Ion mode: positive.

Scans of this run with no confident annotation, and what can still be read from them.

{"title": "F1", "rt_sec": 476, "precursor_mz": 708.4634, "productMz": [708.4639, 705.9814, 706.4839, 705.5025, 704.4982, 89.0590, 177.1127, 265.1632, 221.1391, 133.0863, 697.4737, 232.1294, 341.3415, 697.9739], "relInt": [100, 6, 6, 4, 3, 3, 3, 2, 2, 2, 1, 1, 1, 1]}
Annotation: By mass alone: 133.0863 C6H13O3+, 89.0590 C4H9O2+.

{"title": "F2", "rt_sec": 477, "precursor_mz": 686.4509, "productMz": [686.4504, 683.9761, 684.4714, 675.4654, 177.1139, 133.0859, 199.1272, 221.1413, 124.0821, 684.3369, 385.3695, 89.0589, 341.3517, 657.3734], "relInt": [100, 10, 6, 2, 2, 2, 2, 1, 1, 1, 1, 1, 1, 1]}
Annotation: By mass alone: 133.0859 C6H13O3+, 89.0589 C4H9O2+.

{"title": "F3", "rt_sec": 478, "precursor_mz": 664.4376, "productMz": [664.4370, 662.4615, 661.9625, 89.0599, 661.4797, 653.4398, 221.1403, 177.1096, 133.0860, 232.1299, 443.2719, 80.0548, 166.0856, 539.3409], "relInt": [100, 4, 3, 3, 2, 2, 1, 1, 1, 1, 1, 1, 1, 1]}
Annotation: By mass alone: 133.0860 C6H13O3+, 89.0599 C4H9O2+.

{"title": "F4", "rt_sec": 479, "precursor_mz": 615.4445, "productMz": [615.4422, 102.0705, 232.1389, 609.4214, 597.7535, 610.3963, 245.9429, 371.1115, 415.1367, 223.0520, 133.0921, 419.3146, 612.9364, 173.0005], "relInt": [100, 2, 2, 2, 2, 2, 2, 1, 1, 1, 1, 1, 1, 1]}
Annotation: Ion formula probably C32H64NaO9+. Another ion of the same compound would help confirm this.

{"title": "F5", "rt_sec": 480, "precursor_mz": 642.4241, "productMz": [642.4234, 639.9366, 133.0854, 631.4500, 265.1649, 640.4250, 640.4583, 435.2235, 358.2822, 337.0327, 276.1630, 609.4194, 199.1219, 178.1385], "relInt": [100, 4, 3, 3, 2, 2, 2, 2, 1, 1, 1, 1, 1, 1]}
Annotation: No annotation.

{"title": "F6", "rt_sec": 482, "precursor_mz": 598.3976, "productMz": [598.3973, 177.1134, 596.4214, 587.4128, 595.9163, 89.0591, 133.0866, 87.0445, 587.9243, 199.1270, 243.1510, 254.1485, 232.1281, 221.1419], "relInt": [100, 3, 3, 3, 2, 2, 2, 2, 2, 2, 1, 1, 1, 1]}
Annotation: By mass alone: 89.0591 C4H9O2+, 87.0445 C4H7O2+.

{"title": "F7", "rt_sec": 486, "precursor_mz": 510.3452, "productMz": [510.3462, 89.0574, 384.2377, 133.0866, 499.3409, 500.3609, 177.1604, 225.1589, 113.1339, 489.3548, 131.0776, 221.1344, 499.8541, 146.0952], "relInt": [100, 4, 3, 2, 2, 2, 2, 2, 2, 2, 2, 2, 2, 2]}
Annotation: Ion formula probably C25H54NO5P2+. A better scan would help confirm this.

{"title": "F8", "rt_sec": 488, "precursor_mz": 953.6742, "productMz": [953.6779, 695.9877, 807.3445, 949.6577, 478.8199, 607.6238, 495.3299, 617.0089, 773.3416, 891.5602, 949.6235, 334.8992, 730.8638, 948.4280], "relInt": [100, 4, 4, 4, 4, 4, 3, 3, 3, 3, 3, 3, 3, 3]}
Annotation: The ion is C48H98NaO16+. Another ion of the same compound would help confirm this.

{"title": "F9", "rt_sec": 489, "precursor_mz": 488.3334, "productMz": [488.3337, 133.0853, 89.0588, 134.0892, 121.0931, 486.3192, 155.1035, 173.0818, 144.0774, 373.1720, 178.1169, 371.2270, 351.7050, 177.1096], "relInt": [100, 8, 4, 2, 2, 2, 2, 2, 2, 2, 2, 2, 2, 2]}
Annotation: By mass alone: 89.0588 C4H9O2+.

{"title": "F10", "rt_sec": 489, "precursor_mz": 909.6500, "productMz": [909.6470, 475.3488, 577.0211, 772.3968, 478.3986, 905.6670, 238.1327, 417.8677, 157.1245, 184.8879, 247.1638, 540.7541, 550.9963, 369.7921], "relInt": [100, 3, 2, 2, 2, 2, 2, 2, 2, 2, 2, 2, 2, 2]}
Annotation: Ion formula probably C46H94NaO15+. Another ion of the same compound would help confirm this.

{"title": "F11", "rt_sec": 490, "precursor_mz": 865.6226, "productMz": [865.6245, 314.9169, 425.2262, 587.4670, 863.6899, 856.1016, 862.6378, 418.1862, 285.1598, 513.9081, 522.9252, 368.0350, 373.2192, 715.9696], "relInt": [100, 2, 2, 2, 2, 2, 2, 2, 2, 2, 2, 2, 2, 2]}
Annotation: Ion formula probably C44H90NaO14+. Another ion of the same compound would help confirm this.

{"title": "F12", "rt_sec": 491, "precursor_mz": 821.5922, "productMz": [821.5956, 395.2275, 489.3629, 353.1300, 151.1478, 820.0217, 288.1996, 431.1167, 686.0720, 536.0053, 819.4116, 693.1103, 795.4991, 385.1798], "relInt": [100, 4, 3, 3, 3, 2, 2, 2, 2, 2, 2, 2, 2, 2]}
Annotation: Ion formula probably C42H86NaO13+. Another ion of the same compound would help confirm this.

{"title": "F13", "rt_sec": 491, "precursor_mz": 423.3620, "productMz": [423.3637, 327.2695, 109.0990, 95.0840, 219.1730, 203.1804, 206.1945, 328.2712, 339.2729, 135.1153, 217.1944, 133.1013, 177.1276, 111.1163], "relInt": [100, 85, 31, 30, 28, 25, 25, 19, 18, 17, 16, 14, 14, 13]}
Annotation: The ion is C30H47O+. A better scan would help confirm this.

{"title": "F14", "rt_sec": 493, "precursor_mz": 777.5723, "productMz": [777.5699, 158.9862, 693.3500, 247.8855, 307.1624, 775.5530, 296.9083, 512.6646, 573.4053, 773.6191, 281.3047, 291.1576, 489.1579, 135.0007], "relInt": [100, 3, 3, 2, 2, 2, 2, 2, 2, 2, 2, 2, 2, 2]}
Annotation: Ion formula probably C40H82NaO12+. Another ion of the same compound would help confirm this.

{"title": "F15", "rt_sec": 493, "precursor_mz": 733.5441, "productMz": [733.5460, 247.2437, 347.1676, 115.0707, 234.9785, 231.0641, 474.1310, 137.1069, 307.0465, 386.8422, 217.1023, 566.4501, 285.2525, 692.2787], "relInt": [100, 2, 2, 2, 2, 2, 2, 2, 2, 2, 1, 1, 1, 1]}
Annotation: Ion formula probably C38H78NaO11+. Another ion of the same compound would help confirm this.

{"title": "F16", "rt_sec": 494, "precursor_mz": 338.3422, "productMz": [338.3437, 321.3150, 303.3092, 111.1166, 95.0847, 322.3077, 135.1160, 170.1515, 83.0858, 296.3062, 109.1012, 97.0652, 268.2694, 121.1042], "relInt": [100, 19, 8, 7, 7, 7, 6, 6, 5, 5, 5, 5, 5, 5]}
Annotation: Neutral losses: NH3 to 321.3150. By mass alone: 135.1160 C10H15+, 111.1166 C8H15+, 109.1012 C8H13+, 97.0652 C6H9O+, 95.0847 C7H11+, 83.0858 C6H11+.

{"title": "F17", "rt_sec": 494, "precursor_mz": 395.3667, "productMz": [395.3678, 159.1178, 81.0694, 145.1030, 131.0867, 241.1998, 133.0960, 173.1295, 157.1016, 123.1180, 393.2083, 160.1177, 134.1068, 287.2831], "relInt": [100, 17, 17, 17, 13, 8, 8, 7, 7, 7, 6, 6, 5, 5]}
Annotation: Ion formula probably C29H47+.

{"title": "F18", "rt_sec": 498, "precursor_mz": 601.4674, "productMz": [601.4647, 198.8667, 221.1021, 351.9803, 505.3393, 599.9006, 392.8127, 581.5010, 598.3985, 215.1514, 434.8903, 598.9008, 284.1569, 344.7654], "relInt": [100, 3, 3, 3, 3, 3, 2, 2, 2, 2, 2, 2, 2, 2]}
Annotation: Ion formula probably C32H66NaO8+. Another ion of the same compound would help confirm this.

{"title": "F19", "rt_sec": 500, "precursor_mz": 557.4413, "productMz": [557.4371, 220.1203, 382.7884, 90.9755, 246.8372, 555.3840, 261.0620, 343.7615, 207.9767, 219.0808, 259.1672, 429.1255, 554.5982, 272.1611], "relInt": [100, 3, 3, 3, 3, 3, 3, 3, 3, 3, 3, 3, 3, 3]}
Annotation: Ion formula probably C30H62NaO7+. Another ion of the same compound would help confirm this.

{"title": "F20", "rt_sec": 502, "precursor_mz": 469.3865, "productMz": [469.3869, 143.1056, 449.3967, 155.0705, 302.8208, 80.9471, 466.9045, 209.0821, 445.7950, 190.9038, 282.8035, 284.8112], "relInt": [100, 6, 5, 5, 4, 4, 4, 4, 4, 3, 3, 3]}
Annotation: Ion formula probably C26H54NaO5+. Another ion of the same compound would help confirm this.

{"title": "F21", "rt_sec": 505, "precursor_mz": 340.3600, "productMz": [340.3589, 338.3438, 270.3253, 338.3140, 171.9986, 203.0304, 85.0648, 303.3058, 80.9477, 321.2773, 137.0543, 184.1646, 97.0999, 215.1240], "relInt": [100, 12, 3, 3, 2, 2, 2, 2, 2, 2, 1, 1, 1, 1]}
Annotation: By mass alone: 85.0648 C5H9O+.

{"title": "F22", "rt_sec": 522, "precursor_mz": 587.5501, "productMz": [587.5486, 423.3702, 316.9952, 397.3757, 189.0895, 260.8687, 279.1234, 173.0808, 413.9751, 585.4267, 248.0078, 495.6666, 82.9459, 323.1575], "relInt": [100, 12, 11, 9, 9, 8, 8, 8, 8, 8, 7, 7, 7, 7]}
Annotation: Ion formula probably C36H72N2NaO2+. Another ion of the same compound would help confirm this.

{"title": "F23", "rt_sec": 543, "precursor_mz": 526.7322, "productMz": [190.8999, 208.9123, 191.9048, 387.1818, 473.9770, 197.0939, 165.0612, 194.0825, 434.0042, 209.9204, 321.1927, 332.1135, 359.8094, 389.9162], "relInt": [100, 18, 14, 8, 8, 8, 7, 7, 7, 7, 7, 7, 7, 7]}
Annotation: Likely inorganic or metal-containing ion. A better scan would help confirm this. Confidence 0.78.

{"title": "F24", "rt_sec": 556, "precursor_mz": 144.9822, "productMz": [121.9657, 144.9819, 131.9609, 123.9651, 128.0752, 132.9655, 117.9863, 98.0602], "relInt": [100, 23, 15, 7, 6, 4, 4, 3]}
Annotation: Likely inorganic or metal-containing ion. Confidence 0.80.

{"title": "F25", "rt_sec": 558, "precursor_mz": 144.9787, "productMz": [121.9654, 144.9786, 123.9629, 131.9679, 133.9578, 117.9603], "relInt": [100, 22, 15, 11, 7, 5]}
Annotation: Likely inorganic or metal-containing ion. A better scan would help confirm this. Confidence 0.78.

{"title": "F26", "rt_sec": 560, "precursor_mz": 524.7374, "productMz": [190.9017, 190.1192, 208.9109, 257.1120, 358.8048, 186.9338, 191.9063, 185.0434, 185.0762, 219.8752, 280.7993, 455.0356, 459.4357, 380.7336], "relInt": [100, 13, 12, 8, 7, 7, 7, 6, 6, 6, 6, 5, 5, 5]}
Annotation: Likely inorganic or metal-containing ion. Confidence 0.65.

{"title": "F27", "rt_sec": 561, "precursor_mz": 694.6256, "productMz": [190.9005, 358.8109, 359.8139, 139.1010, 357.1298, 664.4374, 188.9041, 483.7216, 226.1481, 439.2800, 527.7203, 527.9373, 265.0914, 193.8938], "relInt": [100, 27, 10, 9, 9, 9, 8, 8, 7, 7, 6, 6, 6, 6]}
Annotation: Likely inorganic or metal-containing ion. Confidence 0.65.

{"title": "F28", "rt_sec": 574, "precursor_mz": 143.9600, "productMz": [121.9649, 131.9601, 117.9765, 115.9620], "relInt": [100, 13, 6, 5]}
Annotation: Likely inorganic or metal-containing ion. Confidence 0.80.

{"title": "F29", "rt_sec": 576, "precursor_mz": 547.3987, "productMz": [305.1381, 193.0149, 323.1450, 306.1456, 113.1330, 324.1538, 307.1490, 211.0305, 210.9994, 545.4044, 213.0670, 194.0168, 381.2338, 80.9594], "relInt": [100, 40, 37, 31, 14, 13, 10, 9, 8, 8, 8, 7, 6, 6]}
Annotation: Ion C33H55O6+, likely [M+H]+ of C33H54O6; structure open. A better scan would help confirm this. Confidence 0.81.
Ranked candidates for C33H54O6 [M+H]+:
  Tris(2-ethylhexyl)trimellitate, CCCCC(CC)COC(=O)c1ccc(C(=O)OCC(CC)CCCC)c(C(=O)OCC(CC)CCCC)c1 (19%)
  trioctyl benzene-1,2,4-tricarboxylate, CCCCCCCCOC(=O)c1ccc(C(=O)OCCCCCCCC)c(C(=O)OCCCCCCCC)c1 (19%)
  other (62%)
Peak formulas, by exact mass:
  113.1330 C8H17+
  305.1381 C17H21O5+
  306.1456 C17H22O5+•
